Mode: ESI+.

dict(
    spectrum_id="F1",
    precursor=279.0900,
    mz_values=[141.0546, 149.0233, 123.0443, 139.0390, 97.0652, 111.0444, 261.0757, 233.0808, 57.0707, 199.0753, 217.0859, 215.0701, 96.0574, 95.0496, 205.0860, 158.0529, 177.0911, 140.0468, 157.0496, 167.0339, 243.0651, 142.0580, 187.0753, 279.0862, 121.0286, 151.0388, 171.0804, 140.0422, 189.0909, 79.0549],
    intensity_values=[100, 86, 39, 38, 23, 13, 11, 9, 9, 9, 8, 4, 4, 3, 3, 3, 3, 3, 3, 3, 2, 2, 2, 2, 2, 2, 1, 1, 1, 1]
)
Low-mass fragments fit 123.0443 C7H7O2+, 111.0444 C6H7O2+, 97.0652 C6H9O+, 57.0707 C4H9+. Tentative formulas, best first: C11H19O6S+ 0.41. It comes off at 31.7 min.

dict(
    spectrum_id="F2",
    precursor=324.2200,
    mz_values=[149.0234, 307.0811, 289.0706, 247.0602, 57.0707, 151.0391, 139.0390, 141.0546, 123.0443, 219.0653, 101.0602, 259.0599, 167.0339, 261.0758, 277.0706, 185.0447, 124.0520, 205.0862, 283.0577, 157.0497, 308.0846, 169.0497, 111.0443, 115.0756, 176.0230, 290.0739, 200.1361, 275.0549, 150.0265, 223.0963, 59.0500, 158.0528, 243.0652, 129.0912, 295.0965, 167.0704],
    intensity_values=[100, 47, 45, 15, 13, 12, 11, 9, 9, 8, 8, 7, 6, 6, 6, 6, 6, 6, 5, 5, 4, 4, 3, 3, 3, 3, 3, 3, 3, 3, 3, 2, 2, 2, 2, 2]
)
Low-mass fragments fit 123.0443 C7H7O2+, 101.0602 C5H9O2+, 57.0707 C4H9+. It comes off at 31.7 min.

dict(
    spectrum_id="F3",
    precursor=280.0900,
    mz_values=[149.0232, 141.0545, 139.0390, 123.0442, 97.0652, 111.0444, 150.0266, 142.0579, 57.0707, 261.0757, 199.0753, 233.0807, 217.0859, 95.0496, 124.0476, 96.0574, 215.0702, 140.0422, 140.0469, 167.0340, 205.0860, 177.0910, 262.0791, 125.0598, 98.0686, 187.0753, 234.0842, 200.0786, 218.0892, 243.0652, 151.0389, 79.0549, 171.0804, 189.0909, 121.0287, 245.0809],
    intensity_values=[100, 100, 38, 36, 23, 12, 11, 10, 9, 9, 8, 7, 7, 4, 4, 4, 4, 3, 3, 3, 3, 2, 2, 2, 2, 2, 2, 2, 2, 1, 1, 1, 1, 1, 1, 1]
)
Low-mass fragments fit 123.0442 C7H7O2+, 111.0444 C6H7O2+, 97.0652 C6H9O+, 57.0707 C4H9+. It comes off at 31.7 min.

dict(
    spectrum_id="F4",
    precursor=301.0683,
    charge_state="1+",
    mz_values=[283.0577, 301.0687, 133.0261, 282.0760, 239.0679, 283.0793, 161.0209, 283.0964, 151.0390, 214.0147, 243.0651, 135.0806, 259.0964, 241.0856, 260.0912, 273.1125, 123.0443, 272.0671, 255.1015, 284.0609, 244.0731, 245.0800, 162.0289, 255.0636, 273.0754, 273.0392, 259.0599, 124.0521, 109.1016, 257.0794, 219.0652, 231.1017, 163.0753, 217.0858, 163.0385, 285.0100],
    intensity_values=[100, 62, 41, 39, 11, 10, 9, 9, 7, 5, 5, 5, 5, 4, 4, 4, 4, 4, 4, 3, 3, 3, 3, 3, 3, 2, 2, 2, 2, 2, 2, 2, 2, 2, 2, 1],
    assignment=["C14H12NaO5+ (H2O lost)", "C14H14NaO6+ precursor", "C6H6NaO2+", "", "C13H12NaO3+ (CH2O3 lost)", "", "C7H6NaO3+", "", "C8H7O3+", "", "C14H11O4+ (H3NaO2 lost)", "C9H11O+", "", "", "", "", "", "", "", "", "", "", "", "", "", "", "", "", "", "", "", "", "", "", "", ""]
)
C14H14NaO6+; most likely C14H14O6 as [M+Na]+. No structure assigned. (p = 0.87). It comes off at 31.7 min.

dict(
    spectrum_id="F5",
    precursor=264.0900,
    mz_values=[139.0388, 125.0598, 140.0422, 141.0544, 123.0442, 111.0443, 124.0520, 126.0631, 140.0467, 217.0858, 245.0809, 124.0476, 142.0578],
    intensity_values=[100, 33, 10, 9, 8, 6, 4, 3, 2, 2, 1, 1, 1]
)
Tentative formulas, best first: C10H18NO5S+ 0.51. Top candidate: [M+H]+ of C10H17NO5S. If C10H18NO5S+: fragment formulas: 141.0544 C7H9O3+, 139.0388 C7H7O3+, 125.0598 C7H9O2+, 123.0442 C7H7O2+, 111.0443 C6H7O2+. It comes off at 31.8 min.

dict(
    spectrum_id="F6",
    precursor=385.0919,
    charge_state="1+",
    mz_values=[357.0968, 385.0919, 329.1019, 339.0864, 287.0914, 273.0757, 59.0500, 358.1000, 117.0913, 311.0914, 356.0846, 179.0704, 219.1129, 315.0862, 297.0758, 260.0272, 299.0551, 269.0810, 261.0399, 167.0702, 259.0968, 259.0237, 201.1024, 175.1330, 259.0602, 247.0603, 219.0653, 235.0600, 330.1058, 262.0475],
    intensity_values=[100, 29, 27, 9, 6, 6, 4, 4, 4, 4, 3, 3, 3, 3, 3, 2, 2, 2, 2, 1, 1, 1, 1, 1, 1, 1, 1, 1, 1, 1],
    assignment=["C19H17O7+ (CO lost)", "C20H17O8+ precursor", "C18H17O6+ (C2O2 lost)", "C19H15O6+ (CH2O2 lost)", "C16H15O5+ (C4H2O3 lost)", "C15H13O5+", "C3H7O+", "", "", "", "", "", "", "", "", "", "", "", "", "", "", "", "", "", "", "", "", "", "", ""]
)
C20H17O8+; most likely C20H16O8 as [M+H]+. No structure assigned. (p = 0.87). It comes off at 31.8 min.

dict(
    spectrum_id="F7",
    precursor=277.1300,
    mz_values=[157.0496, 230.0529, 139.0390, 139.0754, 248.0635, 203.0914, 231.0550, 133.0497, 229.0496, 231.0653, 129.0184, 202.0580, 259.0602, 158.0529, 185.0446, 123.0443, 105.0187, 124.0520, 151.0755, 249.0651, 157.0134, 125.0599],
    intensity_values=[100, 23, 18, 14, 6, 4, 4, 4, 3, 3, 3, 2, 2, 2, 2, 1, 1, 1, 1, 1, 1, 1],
    assignment=["C7H9O4+", "", "C7H7O3+", "C8H11O2+", "", "", "", "", "", "", "", "", "", "", "", "", "", "", "", "", "", ""]
)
Tentatively Triethyl citrate, CCOC(=O)CC(O)(CC(=O)OCC)C(=O)OCC or a related isomer (C12H20O7, [M+H]+). (p = 0.66). It comes off at 31.8 min.
Candidates for C12H20O7 [M+H]+, with the chance of each: Triethyl citrate, CCOC(=O)CC(O)(CC(=O)OCC)C(=O)OCC 43%; other 57%

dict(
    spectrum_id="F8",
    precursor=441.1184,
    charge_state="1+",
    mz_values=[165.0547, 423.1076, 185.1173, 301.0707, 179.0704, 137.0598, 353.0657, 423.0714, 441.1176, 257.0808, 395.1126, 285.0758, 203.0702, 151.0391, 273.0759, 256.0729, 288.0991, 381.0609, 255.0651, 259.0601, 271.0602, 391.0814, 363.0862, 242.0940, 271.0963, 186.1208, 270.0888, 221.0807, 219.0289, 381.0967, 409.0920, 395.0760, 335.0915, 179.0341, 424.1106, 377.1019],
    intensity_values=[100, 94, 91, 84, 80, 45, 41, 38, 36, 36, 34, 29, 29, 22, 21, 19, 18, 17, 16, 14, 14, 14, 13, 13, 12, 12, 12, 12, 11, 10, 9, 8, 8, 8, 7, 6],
    assignment=["C9H9O3+", "C23H19O8+ (H2O lost)", "", "C16H13O6+", "C10H11O3+", "C8H9O2+", "C19H13O7+ (C4H8O2 lost)", "", "C23H21O9+ precursor", "C15H13O4+", "C22H19O7+ (CH2O2 lost)", "C16H13O5+", "C12H11O3+", "C8H7O3+", "C15H13O5+", "C15H12O4+•", "C16H16O5+•", "C20H13O8+ (C3H8O lost)", "C15H11O4+", "C14H11O5+", "C15H11O5+", "C22H15O7+ (CH6O2 lost)", "C21H15O6+ (C2H6O3 lost)", "C15H14O3+•", "C16H15O4+", "", "C16H14O4+•", "C12H13O4+", "C11H7O5+", "C21H17O7+ (C2H4O2 lost)", "C22H17O8+ (CH4O lost)", "C21H15O8+ (C2H6O lost)", "C20H15O5+", "C9H7O4+", "", "C22H17O6+ (CH2O2 + H2O lost)"]
)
Tentative composition C23H21O9+. A better scan would help confirm this. (p = 0.90). It comes off at 31.8 min.

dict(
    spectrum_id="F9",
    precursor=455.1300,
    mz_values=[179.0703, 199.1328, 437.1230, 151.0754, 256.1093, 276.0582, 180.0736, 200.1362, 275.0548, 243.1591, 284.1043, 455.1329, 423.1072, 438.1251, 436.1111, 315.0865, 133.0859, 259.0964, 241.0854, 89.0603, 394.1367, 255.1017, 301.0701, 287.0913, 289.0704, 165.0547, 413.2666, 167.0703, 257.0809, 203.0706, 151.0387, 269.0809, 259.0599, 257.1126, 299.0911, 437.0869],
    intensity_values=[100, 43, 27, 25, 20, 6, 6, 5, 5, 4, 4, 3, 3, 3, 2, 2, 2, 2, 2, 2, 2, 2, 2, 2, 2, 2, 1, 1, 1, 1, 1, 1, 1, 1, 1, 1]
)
Tentative formulas, best first: C20H27N2O6S2+ 0.27. It comes off at 31.9 min.

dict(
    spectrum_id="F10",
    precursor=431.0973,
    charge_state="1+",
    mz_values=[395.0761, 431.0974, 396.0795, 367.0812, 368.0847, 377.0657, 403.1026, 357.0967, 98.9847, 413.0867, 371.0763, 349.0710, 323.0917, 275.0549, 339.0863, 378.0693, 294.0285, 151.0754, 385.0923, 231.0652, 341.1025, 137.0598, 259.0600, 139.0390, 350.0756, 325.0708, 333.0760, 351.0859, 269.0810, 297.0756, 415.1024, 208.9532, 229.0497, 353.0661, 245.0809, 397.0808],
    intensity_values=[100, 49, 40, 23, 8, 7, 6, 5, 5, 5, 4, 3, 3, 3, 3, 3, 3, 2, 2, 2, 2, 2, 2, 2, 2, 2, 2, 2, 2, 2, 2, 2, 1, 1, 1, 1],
    assignment=["C21H15O8+ (2 H2O lost)", "C21H19O10+ precursor", "", "C20H15O7+ (CH2O2 + H2O lost)", "", "C21H13O7+ (3 H2O lost)", "C20H19O9+ (CO lost)", "C19H17O7+ (C2H2O3 lost)", "", "C21H17O9+ (H2O lost)", "C19H15O8+ (C2H4O2 lost)", "", "", "", "", "", "", "", "", "", "", "", "", "", "", "", "", "", "", "", "", "", "", "", "", ""]
)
C21H19O10+; most likely C21H18O10 as [M+H]+. No structure assigned. (p = 0.83). It comes off at 32.0 min.

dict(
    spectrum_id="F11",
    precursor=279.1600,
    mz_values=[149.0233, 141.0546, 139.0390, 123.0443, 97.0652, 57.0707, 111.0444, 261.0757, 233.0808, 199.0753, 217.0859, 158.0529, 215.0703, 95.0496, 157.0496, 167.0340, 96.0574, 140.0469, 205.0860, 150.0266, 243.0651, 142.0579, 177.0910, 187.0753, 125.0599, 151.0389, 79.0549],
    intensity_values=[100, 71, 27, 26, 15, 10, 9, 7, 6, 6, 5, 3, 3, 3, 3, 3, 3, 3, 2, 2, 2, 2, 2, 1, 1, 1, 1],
    assignment=["C8H5O3+", "C7H9O3+", "C7H7O3+", "C7H7O2+", "C6H9O+", "C4H9+", "C6H7O2+", "", "", "C13H11O2+ (C3H12O2 lost)", "C13H13O3+ (C3H10O lost)", "", "", "", "", "", "", "", "", "", "", "", "", "", "", "", ""]
)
C16H23O4+; most likely C16H22O4 as [M+H]+. No structure assigned. (p = 0.82). It comes off at 32.0 min.
Candidates for C16H22O4 [M+H]+, with the chance of each: Dibutyl terephthalate, CCCCOC(=O)c1ccc(C(=O)OCCCC)cc1 10%; dibutyl benzene-1,3-dicarboxylate, CCCCOC(=O)c1cccc(C(=O)OCCCC)c1 4%; other 86%

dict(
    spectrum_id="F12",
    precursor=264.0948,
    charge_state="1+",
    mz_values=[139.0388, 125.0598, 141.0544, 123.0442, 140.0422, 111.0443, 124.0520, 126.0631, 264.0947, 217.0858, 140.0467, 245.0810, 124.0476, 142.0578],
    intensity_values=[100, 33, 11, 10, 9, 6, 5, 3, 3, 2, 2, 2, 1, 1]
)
Tentatively violaceol-II, Cc1cc(O)c(Oc2cc(C)cc(O)c2O)c(O)c1 or a related isomer (C14H14O5, [M+H]+). Likely class: Benzene and substituted derivatives. The selected precursor is its M+1 isotope peak. (p = 0.63). It comes off at 32.0 min.

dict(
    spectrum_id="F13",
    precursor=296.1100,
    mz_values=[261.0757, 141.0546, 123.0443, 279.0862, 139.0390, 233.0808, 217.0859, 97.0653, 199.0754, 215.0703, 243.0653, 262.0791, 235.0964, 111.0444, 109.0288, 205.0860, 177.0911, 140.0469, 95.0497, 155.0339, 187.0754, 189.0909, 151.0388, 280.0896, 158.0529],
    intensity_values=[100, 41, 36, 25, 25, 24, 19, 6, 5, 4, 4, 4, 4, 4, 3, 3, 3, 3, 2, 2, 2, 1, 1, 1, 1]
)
Low-mass fragments fit 123.0443 C7H7O2+, 97.0653 C6H9O+. It comes off at 32.0 min.

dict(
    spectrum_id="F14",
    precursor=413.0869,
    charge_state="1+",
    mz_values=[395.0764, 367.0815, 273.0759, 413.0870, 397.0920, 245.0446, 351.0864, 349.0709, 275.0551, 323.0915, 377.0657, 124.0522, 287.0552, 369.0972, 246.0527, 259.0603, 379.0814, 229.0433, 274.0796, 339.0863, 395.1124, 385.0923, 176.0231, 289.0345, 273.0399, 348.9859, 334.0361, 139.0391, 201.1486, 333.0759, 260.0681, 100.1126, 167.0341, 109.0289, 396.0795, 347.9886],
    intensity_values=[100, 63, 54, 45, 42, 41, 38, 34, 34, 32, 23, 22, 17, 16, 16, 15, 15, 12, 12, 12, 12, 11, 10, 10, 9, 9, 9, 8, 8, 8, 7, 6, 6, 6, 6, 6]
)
Mass differences fit H2O to 395.0764, 2 H2O to 377.0657, CH2O2 to 367.0815, CH2O2 + H2O to 349.0709. Tentative formulas, best first: C21H17O9+ 0.69; C13H21N2O11S+ 0.30. If C21H17O9+: main product ions: 395.0764 C21H15O8+, 385.0923 C20H17O8+, 377.0657 C21H13O7+, 369.0972 C20H17O7+, 367.0815 C20H15O7+, 351.0864 C20H15O6+, 349.0709 C20H13O6+, 339.0863 C19H15O6+, 333.0759 C20H13O5+, 323.0915 C19H15O5+, 289.0345 C14H9O7+, 287.0552 C15H11O6+, 275.0551 C14H11O6+, 273.0759 C15H13O5+, 273.0399 C14H9O6+, 259.0603 C14H11O5+, 245.0446 C13H9O5+, 167.0341 C8H7O4+, 139.0391 C7H7O3+, 109.0289 C6H5O2+. It comes off at 32.1 min.

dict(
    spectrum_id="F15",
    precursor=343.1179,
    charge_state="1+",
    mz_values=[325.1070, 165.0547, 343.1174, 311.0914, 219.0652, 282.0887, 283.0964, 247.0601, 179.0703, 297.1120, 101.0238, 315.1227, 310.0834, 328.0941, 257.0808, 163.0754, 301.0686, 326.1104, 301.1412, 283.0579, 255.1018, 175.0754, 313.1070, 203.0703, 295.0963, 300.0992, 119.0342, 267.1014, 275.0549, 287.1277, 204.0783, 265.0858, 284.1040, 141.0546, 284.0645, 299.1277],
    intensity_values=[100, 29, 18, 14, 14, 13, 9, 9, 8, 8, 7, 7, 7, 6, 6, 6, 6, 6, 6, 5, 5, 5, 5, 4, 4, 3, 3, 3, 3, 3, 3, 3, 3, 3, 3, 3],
    assignment=["C19H17O5+ (H2O lost)", "C9H9O3+", "C19H19O6+ precursor", "C18H15O5+ (CH4O lost)", "C12H11O4+", "C17H14O4+•", "C17H15O4+ (C2H4O2 lost)", "C13H11O5+ (C6H8O lost)", "C10H11O3+", "C18H17O4+ (CH2O2 lost)", "C4H5O3+", "C18H19O5+ (CO lost)", "", "", "C15H13O4+ (C4H6O2 lost)", "C10H11O2+", "", "", "", "", "C16H15O3+ (C3H4O3 lost)", "C11H11O2+", "C18H17O5+ (CH2O lost)", "C12H11O3+", "C18H15O4+ (CH4O2 lost)", "", "", "", "", "", "", "", "", "", "", ""]
)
Tentatively 12a-HYDROXY-5-DEOXYDEHYDROMUNDUSERONE, COc1ccc2c(c1)OC1(O)COc3cc(OC)c(OC)cc3C1=C2 or a related isomer (C19H18O6, [M+H]+). (p = 0.53). It comes off at 32.1 min.
Candidates for C19H18O6 [M+H]+, with the chance of each: 12a-HYDROXY-5-DEOXYDEHYDROMUNDUSERONE, COc1ccc2c(c1)OC1(O)COc3cc(OC)c(OC)cc3C1=C2 15%; other 85%

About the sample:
Organism: Aspergillus nidulans
Mass spectrometer: Q Exactive
Preparation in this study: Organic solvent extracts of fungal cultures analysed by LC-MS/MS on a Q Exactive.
Genotype: rpdA knockdown
Extract: organic solvent extract
Strain: FGSC A4
Study: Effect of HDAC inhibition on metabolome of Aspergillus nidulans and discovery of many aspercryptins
